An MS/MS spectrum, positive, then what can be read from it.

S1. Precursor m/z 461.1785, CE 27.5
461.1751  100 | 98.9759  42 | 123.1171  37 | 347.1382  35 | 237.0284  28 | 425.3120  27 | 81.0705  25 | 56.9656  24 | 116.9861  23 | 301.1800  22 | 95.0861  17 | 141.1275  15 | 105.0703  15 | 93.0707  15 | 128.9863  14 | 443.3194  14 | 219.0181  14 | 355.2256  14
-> Fragments with one fitting formula: 141.1275 C9H17O+, 123.1171 C9H15+, 105.0703 C8H9+, 95.0861 C7H11+, 81.0705 C6H9+.

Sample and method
Study organism: Stachyurus yunnanensis
Acquired on: Q Exactive
Data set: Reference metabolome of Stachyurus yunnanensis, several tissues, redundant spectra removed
